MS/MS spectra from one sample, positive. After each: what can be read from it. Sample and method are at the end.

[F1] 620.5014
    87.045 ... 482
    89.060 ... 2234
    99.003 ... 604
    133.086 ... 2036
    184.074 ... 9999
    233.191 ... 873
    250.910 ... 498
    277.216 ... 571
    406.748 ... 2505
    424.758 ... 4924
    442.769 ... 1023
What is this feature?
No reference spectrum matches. Formula: undetermined. Fragments with one fitting formula: 133.086 C6H13O3+, 89.060 C4H9O2+. It comes off at 150 s.

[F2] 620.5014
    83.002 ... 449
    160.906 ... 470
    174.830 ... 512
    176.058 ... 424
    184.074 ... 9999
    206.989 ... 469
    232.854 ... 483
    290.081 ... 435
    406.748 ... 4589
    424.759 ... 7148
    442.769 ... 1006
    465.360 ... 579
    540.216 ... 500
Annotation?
Tentative composition C34H71NO6P+. This scan alone may not settle the call. Some main peaks are unassigned, so the spectrum may be mixed. It comes off at 255 s.

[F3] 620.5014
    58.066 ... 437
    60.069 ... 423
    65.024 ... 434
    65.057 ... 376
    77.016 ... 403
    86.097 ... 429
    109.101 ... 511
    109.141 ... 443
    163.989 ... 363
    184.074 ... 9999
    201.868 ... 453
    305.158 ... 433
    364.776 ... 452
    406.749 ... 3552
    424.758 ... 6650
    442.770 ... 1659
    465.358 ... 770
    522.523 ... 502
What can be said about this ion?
Tentative composition C34H71NO6P+. This scan alone may not settle the call. Some main peaks are unassigned, so the spectrum may be mixed. It comes off at 246 s.

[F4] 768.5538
    184.073 ... 3391
    211.974 ... 6201
    211.987 ... 9999 [C8H5O5P+•]
    247.868 ... 532
    253.051 ... 617
    345.728 ... 583
    376.849 ... 4040
    405.128 ... 624
    437.479 ... 603
    474.825 ... 3037
    490.329 ... 652 [C25H49NO6P+]
    496.117 ... 644
    516.938 ... 561
Annotation?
C43H79NO8P+; most likely C43H78NO8P as [M+H]+. No structure assigned. It comes off at 191 s.

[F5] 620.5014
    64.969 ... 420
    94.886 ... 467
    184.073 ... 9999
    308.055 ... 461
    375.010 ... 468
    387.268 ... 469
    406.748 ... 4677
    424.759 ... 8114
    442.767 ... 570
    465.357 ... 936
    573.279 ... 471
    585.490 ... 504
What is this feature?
Tentative composition C34H71NO6P+. This scan alone may not settle the call. Some main peaks are unassigned, so the spectrum may be mixed. It comes off at 252 s.

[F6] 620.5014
    57.070 ... 559 [C4H9+]
    65.028 ... 488
    68.026 ... 517
    73.945 ... 633
    89.060 ... 2759
    133.086 ... 1069
    184.074 ... 9999
    199.769 ... 456
    301.083 ... 550
    406.748 ... 2651
    424.758 ... 4665
    446.240 ... 541
    541.525 ... 491
What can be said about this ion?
Tentatively the lipid LPC O-26:1 (C34H70NO6P, [M+H]+). The call may need more than this one scan. It comes off at 147 s.

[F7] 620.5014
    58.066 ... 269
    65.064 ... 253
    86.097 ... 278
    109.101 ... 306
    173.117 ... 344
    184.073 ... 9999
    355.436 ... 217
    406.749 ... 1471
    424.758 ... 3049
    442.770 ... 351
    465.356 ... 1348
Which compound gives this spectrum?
Likely the lipid CerP 34:0;O2 (C34H70NO6P, [M+H]+). This scan alone may not settle the call. It comes off at 234 s.

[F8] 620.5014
    64.982 ... 318
    64.995 ... 322
    67.055 ... 336
    73.911 ... 381
    109.102 ... 1016 [C8H13+]
    173.117 ... 496 [C9H17O3+]
    184.073 ... 9999
    401.398 ... 332
    406.747 ... 3008
    424.758 ... 5751
    442.771 ... 693
    465.358 ... 1656
    567.574 ... 310
    607.723 ... 355
What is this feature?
Likely the lipid CerP 34:0;O2 (C34H70NO6P, [M+H]+). This scan alone may not settle the call. It comes off at 231 s.

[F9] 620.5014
    58.066 ... 254
    64.985 ... 276
    95.086 ... 264
    109.101 ... 461 [C8H13+]
    125.832 ... 250
    137.133 ... 272
    173.117 ... 353
    184.073 ... 9999
    216.040 ... 256
    234.148 ... 331
    264.038 ... 253
    268.949 ... 295
    309.680 ... 266
    406.749 ... 2793
    424.759 ... 3955
    465.356 ... 1922
Annotation?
Likely the lipid CerP 34:0;O2 (C34H70NO6P, [M+H]+). This scan alone may not settle the call. It comes off at 243 s.

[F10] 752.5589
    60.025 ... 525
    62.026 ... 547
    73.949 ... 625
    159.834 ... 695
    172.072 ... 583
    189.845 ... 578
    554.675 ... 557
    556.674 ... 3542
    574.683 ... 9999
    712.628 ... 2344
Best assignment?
Tentative composition C43H79NO7P+. Some main peaks are unassigned, so the spectrum may be mixed. It comes off at 58 s.

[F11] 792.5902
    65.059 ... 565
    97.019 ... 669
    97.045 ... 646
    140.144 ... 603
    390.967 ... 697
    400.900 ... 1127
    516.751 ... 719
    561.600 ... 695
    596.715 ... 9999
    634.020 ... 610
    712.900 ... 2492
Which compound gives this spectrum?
Tentative composition C46H83NO7P+. Some main peaks are unassigned, so the spectrum may be mixed. It comes off at 77 s.

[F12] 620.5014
    58.066 ... 367
    77.875 ... 205
    109.101 ... 241
    173.117 ... 435 [C9H17O3+]
    184.073 ... 9999
    406.747 ... 1042
    424.759 ... 2446
    442.770 ... 250
    465.358 ... 1534
What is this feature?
Likely the lipid CerP 34:0;O2 (C34H70NO6P, [M+H]+). This scan alone may not settle the call. It comes off at 237 s.

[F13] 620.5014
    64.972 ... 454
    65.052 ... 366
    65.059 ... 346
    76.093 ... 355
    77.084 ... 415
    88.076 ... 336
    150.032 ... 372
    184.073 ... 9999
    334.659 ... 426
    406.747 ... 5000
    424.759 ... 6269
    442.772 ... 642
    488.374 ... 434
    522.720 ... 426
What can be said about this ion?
Tentative composition C34H71NO6P+. This scan alone may not settle the call. Some main peaks are unassigned, so the spectrum may be mixed. It comes off at 258 s.

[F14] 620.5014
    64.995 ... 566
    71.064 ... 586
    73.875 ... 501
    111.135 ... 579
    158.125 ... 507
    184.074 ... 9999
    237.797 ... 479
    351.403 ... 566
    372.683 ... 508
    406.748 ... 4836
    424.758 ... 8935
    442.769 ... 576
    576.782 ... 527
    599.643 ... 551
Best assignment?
Tentative composition C34H71NO6P+. This scan alone may not settle the call. Some main peaks are unassigned, so the spectrum may be mixed. It comes off at 261 s.

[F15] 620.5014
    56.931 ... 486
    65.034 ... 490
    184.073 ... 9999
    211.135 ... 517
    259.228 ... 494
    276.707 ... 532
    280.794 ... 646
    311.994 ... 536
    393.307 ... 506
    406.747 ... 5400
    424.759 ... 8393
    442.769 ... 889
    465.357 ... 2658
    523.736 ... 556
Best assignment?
Tentative composition C34H71NO6P+. This scan alone may not settle the call. Some main peaks are unassigned, so the spectrum may be mixed. It comes off at 249 s.

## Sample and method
Source: Saccharomyces cerevisiae
MS platform: Q Exactive
Study design: Targeted lipidomics validation of LipidCreator transition lists in a yeast lipid matrix. Target lipids were spiked into Saccharomyces cerevisiae extract alongside decoy lipids to assess true and false identifications. No experimental group comparison is designed.
Material: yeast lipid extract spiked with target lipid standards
Method: LC-MS PRM, Q Exactive HF, C18 reverse phase
Data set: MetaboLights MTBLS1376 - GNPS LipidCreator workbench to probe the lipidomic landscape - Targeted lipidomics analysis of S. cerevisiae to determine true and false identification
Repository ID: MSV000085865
